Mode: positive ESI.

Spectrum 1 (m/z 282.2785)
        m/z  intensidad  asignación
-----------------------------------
    282.279        1000 C18H36NO+ precursor
    247.242         325   C18H31+
    265.252         285  C18H33O+
     97.101         115    C7H13+
    114.091          97  C6H12NO+
    135.117          95   C10H15+
    149.132          93   C11H17+
    111.117          89    C8H15+
     95.085          83    C7H11+
    128.107          82  C7H14NO+
    109.101          75    C8H13+
    121.101          66    C9H13+
    163.148          64
    142.122          57  C8H16NO+
Which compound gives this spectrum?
A weak lead: FA 18:1 amide, C18H35NO, [M+H]+. Estimated probability 0.50. It comes off at 584 s.

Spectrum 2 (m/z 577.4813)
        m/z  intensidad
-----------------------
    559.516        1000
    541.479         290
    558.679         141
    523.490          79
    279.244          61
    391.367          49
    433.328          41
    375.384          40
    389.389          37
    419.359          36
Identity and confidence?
Ion formula C36H65O5+; adduct and structure open. A better scan would help confirm this. Some main peaks are unassigned, so the spectrum may be mixed. It comes off at 541 s.

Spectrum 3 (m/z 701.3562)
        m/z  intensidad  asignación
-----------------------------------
    401.208        1000 C20H34O6P+
    245.093         428 C11H18O4P+
    241.062         244 C11H14O4P+
    189.031         185 C7H10O4P+
Which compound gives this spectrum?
Best ion formula, uncertain: C35H59O10P2+. Estimated probability 0.75. It comes off at 515 s.

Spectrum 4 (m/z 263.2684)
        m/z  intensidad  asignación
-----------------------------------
    132.138        1000  C7H18NO+
    245.226         189
    104.992          88
    245.153          67
    109.101          61    C8H13+
    123.117          60    C9H15+
     95.085          55    C7H11+
    147.117          45
    123.080          43
    133.101          39
    137.096          38
    135.117          37
    121.101          37
    245.116          34
What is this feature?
Best ion formula, uncertain: C14H35N2O2+. Estimated probability 0.74. It comes off at 615 s.

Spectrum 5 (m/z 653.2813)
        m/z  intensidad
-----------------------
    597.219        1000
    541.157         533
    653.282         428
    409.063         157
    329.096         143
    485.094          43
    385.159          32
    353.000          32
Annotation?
Formula candidates: C36H40F3N2O6+ (96% of fragment height). Precursor loses C4H8 to 597.219. It comes off at 588 s.

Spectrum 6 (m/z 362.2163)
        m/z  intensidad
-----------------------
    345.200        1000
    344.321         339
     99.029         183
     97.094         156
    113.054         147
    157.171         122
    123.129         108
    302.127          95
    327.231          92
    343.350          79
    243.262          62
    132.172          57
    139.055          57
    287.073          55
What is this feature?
Ion formula C17H32NO7+; adduct and structure open. A better scan would help confirm this. It comes off at 558 s.

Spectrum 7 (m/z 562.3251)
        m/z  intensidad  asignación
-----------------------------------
    104.107        1000  C5H14NO+
    503.252         260 C23H45KO7P+
    562.323          78 C26H54KNO7P+ precursor
    543.477          46
    447.219          37
What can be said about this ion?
A weak lead: LPC 18:0, C26H54NO7P, [M+K]+. Estimated probability 0.68. It comes off at 553 s.

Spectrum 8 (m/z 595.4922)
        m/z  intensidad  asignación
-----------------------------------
    316.200        1000
    559.470         705 C36H63O4+
    577.481         688 C36H65O5+
    279.231         574 C18H31O2+
    391.357         455 C26H47O2+
     97.101         449    C7H13+
     95.085         338    C7H11+
    121.101         319    C9H13+
    139.111         307   C9H15O+
    429.372         307
    109.101         306    C8H13+
    111.117         286    C8H15+
    541.459         277 C36H61O3+
    123.117         269    C9H15+
Annotation?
Best ion formula, uncertain: C36H67O6+. This ion alone may not settle the call. Estimated probability 0.89. It comes off at 513 s.

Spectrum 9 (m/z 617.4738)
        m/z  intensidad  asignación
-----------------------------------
    337.306        1000 C20H42NaO2+
    339.292         344
    599.553         100
    335.291          35
Which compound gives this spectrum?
Best ion formula, uncertain: C36H66NaO6+. A better scan would help confirm this. Estimated probability 0.88. It comes off at 519 s.

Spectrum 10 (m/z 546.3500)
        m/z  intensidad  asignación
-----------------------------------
    487.279        1000 C23H45NaO7P+
    146.982         500 C2H5NaO4P+
    546.353         415 C26H54NNaO7P+ precursor
    341.305         280 C21H41O3+
What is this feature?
Likely the lipid LPC 18:0 (C26H54NO7P, [M+Na]+). Estimated probability 0.74. It comes off at 526 s.

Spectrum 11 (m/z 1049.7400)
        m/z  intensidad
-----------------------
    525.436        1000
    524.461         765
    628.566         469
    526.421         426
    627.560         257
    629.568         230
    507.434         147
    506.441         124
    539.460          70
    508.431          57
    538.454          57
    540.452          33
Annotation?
Ion formula C52H109N2O14P2+; adduct and structure open. What was isolated is the M+2 isotope of that ion. It comes off at 553 s.

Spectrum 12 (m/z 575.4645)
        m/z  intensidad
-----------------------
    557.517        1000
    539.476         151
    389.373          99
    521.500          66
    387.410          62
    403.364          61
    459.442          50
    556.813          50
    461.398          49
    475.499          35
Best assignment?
Ion formula C36H63O5+; adduct and structure open. A better scan would help confirm this. It comes off at 564 s.

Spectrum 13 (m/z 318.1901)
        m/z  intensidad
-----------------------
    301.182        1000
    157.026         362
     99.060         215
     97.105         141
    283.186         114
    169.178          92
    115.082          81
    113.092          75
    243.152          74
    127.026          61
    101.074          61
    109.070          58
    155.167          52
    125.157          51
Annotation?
Best ion formula, uncertain: C15H28NO6+. A better scan would help confirm this. Some main peaks are unassigned, so the spectrum may be mixed. It comes off at 565 s.

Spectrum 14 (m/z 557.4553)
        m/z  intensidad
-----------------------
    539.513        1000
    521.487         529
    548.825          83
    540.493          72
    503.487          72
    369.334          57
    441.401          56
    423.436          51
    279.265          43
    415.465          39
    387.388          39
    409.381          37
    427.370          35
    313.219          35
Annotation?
Best ion formula, uncertain: C36H61O4+. It comes off at 545 s.

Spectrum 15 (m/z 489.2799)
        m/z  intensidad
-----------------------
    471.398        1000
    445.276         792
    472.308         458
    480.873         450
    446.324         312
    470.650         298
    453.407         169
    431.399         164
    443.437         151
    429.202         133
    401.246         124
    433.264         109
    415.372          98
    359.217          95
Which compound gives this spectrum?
Best ion formula, uncertain: C26H42NaO7+. A better scan would help confirm this. Some main peaks are unassigned, so the spectrum may be mixed. It comes off at 613 s.

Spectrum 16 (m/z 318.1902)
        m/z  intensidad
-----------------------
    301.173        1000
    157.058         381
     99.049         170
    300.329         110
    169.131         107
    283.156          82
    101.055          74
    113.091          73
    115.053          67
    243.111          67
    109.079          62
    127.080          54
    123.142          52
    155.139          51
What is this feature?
Ion formula C15H28NO6+; adduct and structure open. A better scan would help confirm this. Some main peaks are unassigned, so the spectrum may be mixed. It comes off at 597 s.

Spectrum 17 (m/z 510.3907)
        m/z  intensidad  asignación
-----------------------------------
    104.107        1000  C5H14NO+
    510.391         635 C26H57NO6P+ precursor
    184.073         203 C5H15NO4P+
    125.000          39
Which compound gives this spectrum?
Likely the lipid LPC O-18:0 (C26H56NO6P, [M+H]+). Estimated probability 0.75. It comes off at 605 s.

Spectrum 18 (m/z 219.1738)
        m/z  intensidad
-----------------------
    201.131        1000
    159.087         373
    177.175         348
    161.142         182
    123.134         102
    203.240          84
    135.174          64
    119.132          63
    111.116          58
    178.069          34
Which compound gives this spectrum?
Ion formula C15H23O+; adduct and structure open. A better scan would help confirm this. Some main peaks are unassigned, so the spectrum may be mixed. It comes off at 563 s.

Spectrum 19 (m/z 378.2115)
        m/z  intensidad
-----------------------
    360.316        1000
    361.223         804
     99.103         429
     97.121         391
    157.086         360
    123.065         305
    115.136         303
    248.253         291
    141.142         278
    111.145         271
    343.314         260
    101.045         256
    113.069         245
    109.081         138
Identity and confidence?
Best ion formula, uncertain: C17H32NO8+. A better scan would help confirm this. It comes off at 524 s.

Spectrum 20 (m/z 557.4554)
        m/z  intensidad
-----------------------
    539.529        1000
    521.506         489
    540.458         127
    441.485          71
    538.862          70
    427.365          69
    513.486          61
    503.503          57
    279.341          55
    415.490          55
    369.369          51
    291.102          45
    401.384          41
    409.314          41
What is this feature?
Best ion formula, uncertain: C36H61O4+. It comes off at 566 s.

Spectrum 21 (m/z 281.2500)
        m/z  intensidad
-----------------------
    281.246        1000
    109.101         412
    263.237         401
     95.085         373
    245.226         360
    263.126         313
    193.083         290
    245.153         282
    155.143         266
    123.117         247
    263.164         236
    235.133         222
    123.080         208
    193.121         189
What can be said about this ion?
No confident match or formula. It comes off at 572 s.

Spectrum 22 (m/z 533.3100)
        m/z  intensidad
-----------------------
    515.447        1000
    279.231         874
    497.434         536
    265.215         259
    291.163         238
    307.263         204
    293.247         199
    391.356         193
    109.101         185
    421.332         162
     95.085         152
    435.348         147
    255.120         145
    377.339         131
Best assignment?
Best ion formula, uncertain: C30H45O8+. A better scan would help confirm this. It comes off at 576 s.

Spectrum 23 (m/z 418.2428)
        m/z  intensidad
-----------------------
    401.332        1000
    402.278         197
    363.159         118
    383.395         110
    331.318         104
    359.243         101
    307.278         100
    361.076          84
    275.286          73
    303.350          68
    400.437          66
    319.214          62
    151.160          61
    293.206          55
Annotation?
Best ion formula, uncertain: C20H36NO8+. A better scan would help confirm this. Some main peaks are unassigned, so the spectrum may be mixed. It comes off at 590 s.

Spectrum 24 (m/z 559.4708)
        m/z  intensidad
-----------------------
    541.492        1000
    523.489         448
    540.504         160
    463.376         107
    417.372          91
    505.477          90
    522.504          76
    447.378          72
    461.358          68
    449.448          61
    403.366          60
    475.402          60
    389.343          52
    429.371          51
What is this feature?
Ion formula C36H63O4+; adduct and structure open. A better scan would help confirm this. It comes off at 530 s.

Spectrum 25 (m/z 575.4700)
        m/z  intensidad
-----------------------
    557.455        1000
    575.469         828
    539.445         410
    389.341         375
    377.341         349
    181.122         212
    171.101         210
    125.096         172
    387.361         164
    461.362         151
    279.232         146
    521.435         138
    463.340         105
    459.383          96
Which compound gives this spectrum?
Small ions: 171.101 C9H15O3+, 125.096 C8H13O+. It comes off at 517 s.

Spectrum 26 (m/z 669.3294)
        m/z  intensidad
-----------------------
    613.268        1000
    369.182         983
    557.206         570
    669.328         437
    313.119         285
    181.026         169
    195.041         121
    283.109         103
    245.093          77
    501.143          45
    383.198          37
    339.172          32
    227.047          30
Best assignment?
Formula candidates: C41H46N2NaO5+ (100% of fragment height). Precursor loses C4H8 to 613.268. It comes off at 543 s.

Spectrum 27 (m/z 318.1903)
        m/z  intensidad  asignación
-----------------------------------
     99.044        1000   C5H7O2+
     97.064         461    C6H9O+
    157.086         358  C8H13O3+
    115.075         357  C6H11O2+
    101.059         135   C5H9O2+
    113.059         116   C6H9O2+
    123.080          79   C8H11O+
    141.091          79  C8H13O2+
     95.085          61    C7H11+
    109.064          59    C7H9O+
    145.049          54   C6H9O4+
    125.060          53   C7H9O2+
    169.086          48  C9H13O3+
    109.101          47    C8H13+
Identity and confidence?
Likely formula C15H24O6 ([M+NH4]+, ion C15H28NO6+). Estimated probability 0.88. It comes off at 532 s.
Structure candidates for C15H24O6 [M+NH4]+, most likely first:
  CC=COC1C(C2COC(C)(C)O2)OC2OC(C)(C)OC21, p=0.11
  none of these, p=0.89

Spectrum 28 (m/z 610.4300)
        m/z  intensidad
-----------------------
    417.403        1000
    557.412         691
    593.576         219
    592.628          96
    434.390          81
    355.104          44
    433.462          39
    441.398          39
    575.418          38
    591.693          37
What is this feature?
Ion formula C34H60NO8+; adduct and structure open. A better scan would help confirm this. It comes off at 572 s.

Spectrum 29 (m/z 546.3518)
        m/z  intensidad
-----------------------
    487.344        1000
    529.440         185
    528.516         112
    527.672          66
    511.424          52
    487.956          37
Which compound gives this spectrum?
Best ion formula, uncertain: C26H54NNaO7P+. A better scan would help confirm this. It comes off at 561 s.

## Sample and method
Sample origin: Homo sapiens
Mass spectrometer: LTQ Velos ETD
Material: blood plasma
Method: LC-MS/MS lipidomics positive mode
Clinical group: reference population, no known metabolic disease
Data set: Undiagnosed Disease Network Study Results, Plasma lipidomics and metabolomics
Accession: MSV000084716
